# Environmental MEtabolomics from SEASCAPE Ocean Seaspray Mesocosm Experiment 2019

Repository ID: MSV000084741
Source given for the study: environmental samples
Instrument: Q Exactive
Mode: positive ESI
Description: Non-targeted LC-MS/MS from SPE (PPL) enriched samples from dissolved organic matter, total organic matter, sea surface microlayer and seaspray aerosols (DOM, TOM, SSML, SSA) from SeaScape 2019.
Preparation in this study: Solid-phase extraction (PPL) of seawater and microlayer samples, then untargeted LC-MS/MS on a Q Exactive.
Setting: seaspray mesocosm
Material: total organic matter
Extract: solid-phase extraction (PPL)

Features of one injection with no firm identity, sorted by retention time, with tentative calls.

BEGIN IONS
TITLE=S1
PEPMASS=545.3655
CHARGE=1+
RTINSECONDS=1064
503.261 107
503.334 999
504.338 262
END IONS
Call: Best ion formula, uncertain: C27H54NaO9+. This scan alone may not settle the call.

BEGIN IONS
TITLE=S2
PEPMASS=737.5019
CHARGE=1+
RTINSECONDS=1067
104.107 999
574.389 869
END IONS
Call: Best ion formula, uncertain: C36H74NaO13+. Another ion of the same compound would help confirm this.

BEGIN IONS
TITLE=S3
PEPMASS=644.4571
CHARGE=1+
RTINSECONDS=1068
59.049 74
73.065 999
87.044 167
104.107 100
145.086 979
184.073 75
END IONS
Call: Likely formula C31H62O12 ([M+NH4]+, ion C31H66NO12+). Confidence 0.74.
Fragment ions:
- 145.086 = C7H13O3+
- 87.044 = C4H7O2+
- 73.065 = C4H9O+
- 59.049 = C3H7O+

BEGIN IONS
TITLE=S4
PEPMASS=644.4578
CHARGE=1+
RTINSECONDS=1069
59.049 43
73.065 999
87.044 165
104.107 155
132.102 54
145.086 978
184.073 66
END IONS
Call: Likely formula C31H62O12 ([M+NH4]+, ion C31H66NO12+). Confidence 0.74.
Fragment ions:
- 145.086 = C7H13O3+
- 87.044 = C4H7O2+
- 73.065 = C4H9O+
- 59.049 = C3H7O+

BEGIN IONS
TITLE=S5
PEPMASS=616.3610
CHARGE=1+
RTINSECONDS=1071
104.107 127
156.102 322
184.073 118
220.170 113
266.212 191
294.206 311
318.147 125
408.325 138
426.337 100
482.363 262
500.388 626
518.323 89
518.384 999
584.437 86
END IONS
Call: Losses from the precursor: H3PO4 to 518.384. Ranked ion formulas (unconfirmed): C31H55NO9P+ (score 0.68, explains 87%); C33H55KNO7+ (score 0.13, explains 94%). Top candidate: [M+H]+ of C31H54NO9P. Assuming C31H55NO9P+: fragment formulas: 518.384 C31H52NO5+, 518.323 C26H49NO7P+, 500.388 C28H55NO4P+, 426.337 C28H44NO2+, 408.325 C28H42NO+, 318.147 C14H25NO5P+, 294.206 C17H28NO3+, 266.212 C16H28NO2+, 220.170 C14H22NO+, 184.073 C5H15NO4P+, 156.102 C8H14NO2+, 104.107 C5H14NO+.

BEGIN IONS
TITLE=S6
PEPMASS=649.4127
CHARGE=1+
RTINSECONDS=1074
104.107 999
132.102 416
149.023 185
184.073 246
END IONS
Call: Best ion formula, uncertain: C31H62NaO12+. Another ion of the same compound would help confirm this.

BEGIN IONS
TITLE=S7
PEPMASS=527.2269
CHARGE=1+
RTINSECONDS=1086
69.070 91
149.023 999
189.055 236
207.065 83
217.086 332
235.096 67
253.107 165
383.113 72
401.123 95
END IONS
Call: Best ion formula, uncertain: C29H35O9+. Confidence 0.64.
Fragment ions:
- 401.123 = C21H21O8+
- 383.113 = C21H19O7+
- 253.107 = C13H17O5+
- 235.096 = C13H15O4+
- 217.086 = C13H13O3+
- 207.065 = C11H11O4+
- 189.055 = C11H9O3+
- 149.023 = C8H5O3+
- 69.070 = C5H9+

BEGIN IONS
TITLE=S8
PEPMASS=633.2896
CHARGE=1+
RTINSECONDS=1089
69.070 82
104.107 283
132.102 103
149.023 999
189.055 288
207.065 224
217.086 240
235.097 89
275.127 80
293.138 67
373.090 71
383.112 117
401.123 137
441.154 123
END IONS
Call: Best ion formula, uncertain: C33H45O12+. Confidence 0.56.
Fragment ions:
- 441.154 = C24H25O8+
- 401.123 = C21H21O8+
- 383.112 = C21H19O7+
- 293.138 = C16H21O5+
- 275.127 = C16H19O4+
- 235.097 = C13H15O4+
- 217.086 = C13H13O3+
- 207.065 = C11H11O4+
- 189.055 = C11H9O3+
- 149.023 = C8H5O3+
- 69.070 = C5H9+
